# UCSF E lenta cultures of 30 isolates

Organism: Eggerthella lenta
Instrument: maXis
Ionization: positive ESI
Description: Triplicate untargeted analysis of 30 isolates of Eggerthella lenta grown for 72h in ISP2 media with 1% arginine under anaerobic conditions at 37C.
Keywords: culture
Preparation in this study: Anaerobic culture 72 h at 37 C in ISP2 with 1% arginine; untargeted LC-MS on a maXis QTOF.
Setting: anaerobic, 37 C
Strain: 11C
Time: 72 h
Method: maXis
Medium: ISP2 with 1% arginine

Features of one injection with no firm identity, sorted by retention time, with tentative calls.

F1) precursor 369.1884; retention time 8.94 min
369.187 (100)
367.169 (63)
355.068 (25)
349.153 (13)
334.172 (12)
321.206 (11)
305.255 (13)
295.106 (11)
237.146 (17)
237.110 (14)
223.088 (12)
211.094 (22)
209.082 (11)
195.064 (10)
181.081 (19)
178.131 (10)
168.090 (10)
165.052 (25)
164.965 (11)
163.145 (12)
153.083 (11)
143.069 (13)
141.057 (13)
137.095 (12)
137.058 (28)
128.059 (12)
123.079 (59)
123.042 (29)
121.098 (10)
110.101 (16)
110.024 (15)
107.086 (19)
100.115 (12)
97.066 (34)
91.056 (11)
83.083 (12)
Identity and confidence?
Neutral losses: C5H8O4 to 237.146. Fragments with one fitting formula: 110.024 C5H4NO2+, 107.086 C8H11+.

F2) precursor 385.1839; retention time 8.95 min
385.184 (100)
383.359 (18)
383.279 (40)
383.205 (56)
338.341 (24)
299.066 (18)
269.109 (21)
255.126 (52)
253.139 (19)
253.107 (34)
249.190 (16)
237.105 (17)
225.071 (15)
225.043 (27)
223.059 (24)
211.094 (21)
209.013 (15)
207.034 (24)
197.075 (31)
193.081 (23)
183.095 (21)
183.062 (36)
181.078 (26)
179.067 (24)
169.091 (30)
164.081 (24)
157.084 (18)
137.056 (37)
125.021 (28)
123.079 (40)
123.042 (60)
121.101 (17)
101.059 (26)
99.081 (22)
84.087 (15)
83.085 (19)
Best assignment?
Ion formula probably C19H29O8+. A better scan would help confirm this. Much of the strong signal is not assigned to this ion.

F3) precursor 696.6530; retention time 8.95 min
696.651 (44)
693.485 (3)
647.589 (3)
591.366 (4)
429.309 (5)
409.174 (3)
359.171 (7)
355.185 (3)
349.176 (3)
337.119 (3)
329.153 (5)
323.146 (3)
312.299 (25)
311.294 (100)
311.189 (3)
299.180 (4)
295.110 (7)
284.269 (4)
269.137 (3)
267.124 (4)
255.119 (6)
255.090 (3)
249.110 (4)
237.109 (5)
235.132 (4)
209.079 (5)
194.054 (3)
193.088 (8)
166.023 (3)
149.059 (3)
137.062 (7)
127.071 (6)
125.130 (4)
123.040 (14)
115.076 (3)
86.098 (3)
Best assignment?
Ion formula probably C43H86NO5+.
Peak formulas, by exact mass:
- 235.132: C14H19O3+
- 311.294: C20H39O2+
- 696.651: C43H86NO5+ precursor

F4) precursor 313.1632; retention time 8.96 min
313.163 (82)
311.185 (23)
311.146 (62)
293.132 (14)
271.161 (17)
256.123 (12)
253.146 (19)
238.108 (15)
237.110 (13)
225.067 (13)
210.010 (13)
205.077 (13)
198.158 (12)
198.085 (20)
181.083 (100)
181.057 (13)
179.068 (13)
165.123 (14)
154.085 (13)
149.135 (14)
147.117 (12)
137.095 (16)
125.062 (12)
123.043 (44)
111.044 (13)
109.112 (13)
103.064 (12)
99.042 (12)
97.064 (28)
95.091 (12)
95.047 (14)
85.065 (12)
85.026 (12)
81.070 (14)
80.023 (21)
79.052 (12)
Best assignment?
Fragments with one fitting formula: 165.123 C6H17N2O3+, 147.117 C11H15+, 81.070 C6H9+.

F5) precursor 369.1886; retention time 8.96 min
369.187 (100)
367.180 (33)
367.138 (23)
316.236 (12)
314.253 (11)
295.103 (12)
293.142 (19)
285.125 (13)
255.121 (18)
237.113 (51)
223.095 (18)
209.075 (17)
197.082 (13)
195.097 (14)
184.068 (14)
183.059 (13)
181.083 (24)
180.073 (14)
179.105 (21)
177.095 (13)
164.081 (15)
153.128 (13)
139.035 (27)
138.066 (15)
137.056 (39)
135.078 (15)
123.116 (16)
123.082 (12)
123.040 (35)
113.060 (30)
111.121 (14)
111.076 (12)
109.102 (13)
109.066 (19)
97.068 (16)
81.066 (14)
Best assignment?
Fragments with one fitting formula: 138.066 C6H8N3O+, 123.116 C9H15+, 113.060 C6H9O2+, 109.102 C8H13+.

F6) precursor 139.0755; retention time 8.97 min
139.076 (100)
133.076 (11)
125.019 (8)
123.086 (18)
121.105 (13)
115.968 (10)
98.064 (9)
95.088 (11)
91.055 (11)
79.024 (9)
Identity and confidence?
Ion formula probably C8H11O2+.

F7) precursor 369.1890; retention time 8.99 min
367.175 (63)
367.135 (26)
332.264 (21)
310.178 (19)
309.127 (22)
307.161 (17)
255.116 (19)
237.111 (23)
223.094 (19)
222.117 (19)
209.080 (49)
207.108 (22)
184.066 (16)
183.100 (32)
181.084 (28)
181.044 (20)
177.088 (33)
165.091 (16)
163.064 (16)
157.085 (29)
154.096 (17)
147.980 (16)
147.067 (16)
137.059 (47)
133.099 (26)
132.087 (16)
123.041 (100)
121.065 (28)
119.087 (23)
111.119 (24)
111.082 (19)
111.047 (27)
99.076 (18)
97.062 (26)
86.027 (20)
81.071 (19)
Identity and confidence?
Ion formula probably C19H29O7+. The call may need more than this one scan. Much of the strong signal is not assigned to this ion.

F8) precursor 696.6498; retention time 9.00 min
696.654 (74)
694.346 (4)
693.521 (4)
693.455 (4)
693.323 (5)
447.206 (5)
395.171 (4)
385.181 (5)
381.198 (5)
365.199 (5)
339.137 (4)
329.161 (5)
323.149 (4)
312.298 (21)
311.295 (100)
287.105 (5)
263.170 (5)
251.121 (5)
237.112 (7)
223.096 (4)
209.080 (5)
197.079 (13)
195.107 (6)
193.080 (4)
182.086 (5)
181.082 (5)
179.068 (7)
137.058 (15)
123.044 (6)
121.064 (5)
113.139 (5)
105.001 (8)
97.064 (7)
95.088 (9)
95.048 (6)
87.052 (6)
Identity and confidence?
Ion formula probably C43H86NO5+.
Peak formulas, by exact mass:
- 95.048: C6H7O+
- 97.064: C6H9O+
- 123.044: C7H7O2+
- 311.295: C20H39O2+
- 696.654: C43H86NO5+ precursor
